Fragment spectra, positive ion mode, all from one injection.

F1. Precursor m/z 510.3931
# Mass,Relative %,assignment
104.1074,100,C5H14NO+
184.0740,75,C5H15NO4P+
510.3942,54,C26H57NO6P+ (precursor)
508.5444,30,
166.0626,18,C5H13NO3P+
86.0978,17,
355.2166,15,
256.2733,15,
126.0191,12,C5H4NO3+
222.1330,12,
101.0616,11,
294.2529,11,
137.9318,11,
470.2885,11,
105.1093,10,
364.2042,10,
453.1064,10,
211.0870,9,
88.0748,9,C4H10NO+
125.0018,9,
142.0570,9,
142.8185,9,
Tentatively the lipid LPC O-18:0 (C26H56NO6P, [M+H]+). Eluted at 7.6 min.

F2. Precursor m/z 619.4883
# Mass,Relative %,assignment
321.2402,100,
319.2254,20,
320.2281,14,
322.2440,12,
318.2062,12,
317.2100,9,
323.1963,7,
365.1318,7,
323.2731,7,C24H35+
303.1877,6,
322.1784,6,
349.2455,6,
129.0988,6,
403.2856,6,
319.2662,6,
343.2141,6,
193.1237,5,
243.1656,5,
124.0139,5,
327.2411,5,
357.1889,5,
421.2367,5,
Best ion formula, uncertain: C36H68NaO6+. A better scan would help confirm this. Eluted at 7.2 min.

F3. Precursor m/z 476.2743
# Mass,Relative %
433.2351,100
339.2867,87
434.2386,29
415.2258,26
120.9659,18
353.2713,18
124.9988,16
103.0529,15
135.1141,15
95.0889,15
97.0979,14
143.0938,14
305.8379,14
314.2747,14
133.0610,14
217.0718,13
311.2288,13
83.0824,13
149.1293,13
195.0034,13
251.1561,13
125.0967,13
The ion is C21H44NNaO7P+. A better scan would help confirm this. Eluted at 6.8 min.

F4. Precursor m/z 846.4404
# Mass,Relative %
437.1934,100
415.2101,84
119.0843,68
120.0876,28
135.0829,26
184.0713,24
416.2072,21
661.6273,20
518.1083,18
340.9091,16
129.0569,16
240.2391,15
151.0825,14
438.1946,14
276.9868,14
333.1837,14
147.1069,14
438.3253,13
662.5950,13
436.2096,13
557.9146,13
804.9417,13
Best ion formula, uncertain: C48H64NO12+. Another ion of the same compound would help confirm this. Eluted at 6.2 min.

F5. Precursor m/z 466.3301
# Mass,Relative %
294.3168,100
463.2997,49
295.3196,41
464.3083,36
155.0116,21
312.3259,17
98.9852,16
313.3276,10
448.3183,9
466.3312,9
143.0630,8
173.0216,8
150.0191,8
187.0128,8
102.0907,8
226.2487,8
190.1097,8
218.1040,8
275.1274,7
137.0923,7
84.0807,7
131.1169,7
Best ion formula, uncertain: C23H49NO6P+. A better scan would help confirm this. Eluted at 7.6 min.

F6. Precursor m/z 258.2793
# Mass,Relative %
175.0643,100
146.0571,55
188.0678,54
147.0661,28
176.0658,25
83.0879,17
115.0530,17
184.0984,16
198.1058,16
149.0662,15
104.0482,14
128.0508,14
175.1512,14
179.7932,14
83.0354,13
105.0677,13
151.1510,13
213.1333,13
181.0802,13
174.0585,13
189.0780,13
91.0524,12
Best ion formula, uncertain: C16H36NO+. Much of the strong signal is not assigned to this ion. Eluted at 7.3 min.

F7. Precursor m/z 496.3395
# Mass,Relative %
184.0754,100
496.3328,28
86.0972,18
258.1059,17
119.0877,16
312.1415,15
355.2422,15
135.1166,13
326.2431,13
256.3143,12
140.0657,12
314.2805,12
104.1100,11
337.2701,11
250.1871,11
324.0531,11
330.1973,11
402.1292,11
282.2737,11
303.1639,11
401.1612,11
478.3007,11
The ion is C24H51NO7P+. Eluted at 6.4 min.

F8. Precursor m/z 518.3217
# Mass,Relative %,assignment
184.0736,100,
459.2458,22,C21H41NaO7P+ loss of C3H9N
124.9996,11,
104.1087,10,
291.1934,6,
313.2692,6,
217.1696,5,
146.9827,5,
107.0891,5,
472.4319,5,
95.0850,5,C7H11+
449.1784,5,
133.0632,5,
306.0011,4,
236.1129,4,
321.2505,4,
191.0904,4,
279.1810,4,
460.2552,4,
156.0805,4,
239.1557,4,
98.9814,4,
Best ion formula, uncertain: C24H50NNaO7P+. Likely class: Glycerophospholipids. Eluted at 6.8 min.

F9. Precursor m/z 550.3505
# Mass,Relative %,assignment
184.0744,100,C12H10NO+
321.2393,30,
272.2635,17,
286.0989,16,
124.0872,15,
154.1349,15,
245.1755,14,C13H25O4+
121.0634,14,
249.1733,13,C15H23NO2+•
103.0591,13,
124.9989,13,C2H6O4P+
186.0708,13,
398.3037,13,
279.1615,12,C19H21NO+•
279.2346,12,
287.1489,12,
294.2396,12,
157.1205,12,
277.2266,12,
149.0212,12,
307.2581,11,
311.7448,11,
Best ion formula, uncertain: C27H53NO8P+. Likely class: Glycerophospholipids. Eluted at 7.2 min.

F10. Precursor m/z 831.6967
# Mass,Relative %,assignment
184.0724,100,C5H15NO4P+
188.1098,13,
518.3263,13,
184.1009,13,
696.3730,12,
117.0938,11,
800.1042,11,
185.0736,11,
477.2973,11,C24H46O7P+
606.5634,11,
737.0955,10,
331.1764,10,
509.3047,10,
370.8987,10,
515.7805,10,
574.1396,10,
813.4230,10,
104.1064,9,C5H14NO+
111.0437,9,C6H7O2+
616.3694,9,
578.2718,9,
390.2828,9,
Likely the lipid SM 42:0;O4 (C47H97N2O8P, [M+H-H2O]+). Eluted at 6.6 min.

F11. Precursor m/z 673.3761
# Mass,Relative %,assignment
673.3774,100,C32H58NaO13+ (precursor)
315.1078,27,C14H19O8+
381.2581,23,C20H38NaO5+
527.3162,16,C26H48NaO9+
211.1309,12,C10H20NaO3+
503.2504,11,C24H39O11+
359.2826,11,
201.1162,8,
284.8926,8,
348.4111,7,
187.0588,7,C8H11O5+
111.1212,7,
170.0561,6,C8H10O4+•
357.1850,6,C25H25O2+
670.4488,6,
321.2419,6,C20H33O3+
323.2587,6,C20H35O3+
275.0678,6,
295.8943,6,
331.1908,6,C20H27O4+
313.1744,6,
364.2561,6,
Best ion formula, uncertain: C32H58NaO13+. Eluted at 6.9 min.
Candidates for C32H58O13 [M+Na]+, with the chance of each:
- 0.38 Rha-Rha-C10-C10, CCCCCCCC(CC(=O)O)OC(=O)CC(CCCCCCC)OC1OC(C)C(O)C(O)C1OC1OC(C)C(O)C(O)C1O
- 0.08 CCCCCC(C)C(CC(=O)O)OC(=O)CC(OC1OC(C)C(O)C(O)C1OC1OC(C)C(O)C(O)C1O)C(C)CCCCC
- 0.07 CCCCCCCC(CC(=O)O)OC(=O)CC(CCCCCCC)OC1(OC2OC(C)C(O)C(O)C2O)COC(C)C(O)C1O
- 0.07 CCCCCCCC(CC(=O)O)OC(=O)CC(CCCCCCC)OC1OC(C)C(O)C(OC2OC(C)C(O)C(O)C2O)C1O
- 0.40 not listed

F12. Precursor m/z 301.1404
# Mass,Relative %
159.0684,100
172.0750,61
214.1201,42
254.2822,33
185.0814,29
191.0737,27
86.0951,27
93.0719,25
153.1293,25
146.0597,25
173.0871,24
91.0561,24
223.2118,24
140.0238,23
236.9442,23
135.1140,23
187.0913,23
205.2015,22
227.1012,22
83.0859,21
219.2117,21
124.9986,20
Best ion formula, uncertain: C14H17N6O2+. Eluted at 6.8 min.

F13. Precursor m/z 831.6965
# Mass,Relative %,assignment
184.0742,100,
831.6895,17,C47H96N2O7P+ (precursor)
185.0738,8,
421.2492,6,
146.9840,5,C4H4O4P+
548.3032,5,
689.6405,5,
87.9291,5,
829.6973,5,
375.1413,5,
377.8914,5,
454.3036,5,
367.0731,4,
554.2866,4,
215.1462,4,
309.0865,4,
370.3212,4,
417.2199,4,
462.2696,4,
550.2739,4,
525.2410,4,
687.6203,4,
Likely the lipid SM 42:1;O3 (C47H95N2O7P, [M+H]+). Eluted at 7.0 min.

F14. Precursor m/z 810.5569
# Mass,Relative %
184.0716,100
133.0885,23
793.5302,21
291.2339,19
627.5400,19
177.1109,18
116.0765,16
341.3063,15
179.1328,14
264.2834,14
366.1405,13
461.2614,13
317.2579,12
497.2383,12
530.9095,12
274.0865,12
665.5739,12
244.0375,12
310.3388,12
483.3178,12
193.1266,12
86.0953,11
Neutral losses: NH3 to 793.5302. Fragments with one fitting formula: 86.0953 C5H12N+. Eluted at 7.3 min.

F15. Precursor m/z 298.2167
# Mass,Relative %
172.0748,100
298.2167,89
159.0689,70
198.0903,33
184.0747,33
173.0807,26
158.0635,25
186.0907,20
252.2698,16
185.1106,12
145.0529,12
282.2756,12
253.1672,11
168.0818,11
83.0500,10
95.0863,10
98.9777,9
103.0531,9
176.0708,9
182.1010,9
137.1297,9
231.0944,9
Fragments with one fitting formula: 95.0863 C7H11+, 83.0500 C5H7O+. Eluted at 6.4 min.

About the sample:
Organism listed for the study: Pseudomonas aeruginosa group
Instrument: maXis
Run details: setting: pH 5.5; material: sputum culture in artificial CF medium; health: cystic fibrosis
Title: WinCF pH Experiments
Tags: cystic fibrosis
